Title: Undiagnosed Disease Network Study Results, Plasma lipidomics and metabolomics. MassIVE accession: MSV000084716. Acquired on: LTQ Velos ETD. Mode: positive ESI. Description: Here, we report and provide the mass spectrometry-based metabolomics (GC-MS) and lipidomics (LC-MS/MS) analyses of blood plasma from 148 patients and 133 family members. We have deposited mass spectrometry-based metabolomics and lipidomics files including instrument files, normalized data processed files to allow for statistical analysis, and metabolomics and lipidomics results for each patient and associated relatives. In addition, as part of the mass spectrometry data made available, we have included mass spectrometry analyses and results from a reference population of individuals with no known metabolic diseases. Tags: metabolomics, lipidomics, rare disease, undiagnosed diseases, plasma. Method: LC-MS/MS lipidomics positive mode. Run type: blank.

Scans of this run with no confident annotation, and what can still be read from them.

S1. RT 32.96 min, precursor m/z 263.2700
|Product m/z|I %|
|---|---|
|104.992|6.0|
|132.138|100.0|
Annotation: Best ion formula, uncertain: C14H35N2O2+.
Peaks: m/z 132.138 C7H18NO+ (C7H17NO lost)

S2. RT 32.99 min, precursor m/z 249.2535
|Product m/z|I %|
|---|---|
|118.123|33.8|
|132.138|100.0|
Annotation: Low-mass fragments fit 132.138 C7H18NO+, 118.123 C6H16NO+.

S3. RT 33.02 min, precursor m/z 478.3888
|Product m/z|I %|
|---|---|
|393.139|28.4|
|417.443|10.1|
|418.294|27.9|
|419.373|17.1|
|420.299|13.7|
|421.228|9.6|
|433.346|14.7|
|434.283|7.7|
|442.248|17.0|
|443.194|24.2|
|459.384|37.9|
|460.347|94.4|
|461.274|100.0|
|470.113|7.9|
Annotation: Best ion formula, uncertain: C29H52NO4+. Some main peaks are unassigned, so the spectrum may be mixed.

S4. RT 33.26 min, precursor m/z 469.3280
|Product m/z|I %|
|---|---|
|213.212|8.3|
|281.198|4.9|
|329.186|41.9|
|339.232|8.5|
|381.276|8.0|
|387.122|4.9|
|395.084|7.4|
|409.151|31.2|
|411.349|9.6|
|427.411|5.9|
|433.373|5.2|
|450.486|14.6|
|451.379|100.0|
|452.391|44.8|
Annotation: Best ion formula, uncertain: C28H46NaO4+. Another ion of the same compound would help confirm this.

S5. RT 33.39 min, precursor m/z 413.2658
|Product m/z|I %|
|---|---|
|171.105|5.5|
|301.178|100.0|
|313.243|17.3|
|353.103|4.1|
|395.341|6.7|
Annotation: Ion C24H38NaO4+, likely [M+Na]+ of C24H38O4; structure open. Likely class: Benzene and substituted derivatives. Another ion of the same compound would help confirm this.
Peaks: m/z 301.178 C17H26NaO3+ (C7H12O lost)

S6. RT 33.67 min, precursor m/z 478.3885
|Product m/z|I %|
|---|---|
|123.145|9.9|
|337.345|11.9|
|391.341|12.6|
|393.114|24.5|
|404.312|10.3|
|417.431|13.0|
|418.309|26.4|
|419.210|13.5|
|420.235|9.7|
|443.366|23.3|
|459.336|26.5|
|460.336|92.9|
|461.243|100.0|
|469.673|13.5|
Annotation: Best ion formula, uncertain: C29H52NO4+. Some main peaks are unassigned, so the spectrum may be mixed.

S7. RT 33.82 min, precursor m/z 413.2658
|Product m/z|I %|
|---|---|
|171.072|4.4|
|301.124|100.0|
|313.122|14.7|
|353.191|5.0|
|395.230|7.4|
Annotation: Best ion formula, uncertain: C24H38NaO4+. Another ion of the same compound would help confirm this. Some main peaks are unassigned, so the spectrum may be mixed.

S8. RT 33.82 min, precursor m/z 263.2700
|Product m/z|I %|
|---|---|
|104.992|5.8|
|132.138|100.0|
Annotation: Best ion formula, uncertain: C14H35N2O2+.
Peaks: m/z 132.138 C7H18NO+ (C7H17NO lost)

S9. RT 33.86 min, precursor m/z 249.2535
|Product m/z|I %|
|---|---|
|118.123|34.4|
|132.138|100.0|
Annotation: Low-mass fragments fit 132.138 C7H18NO+, 118.123 C6H16NO+.
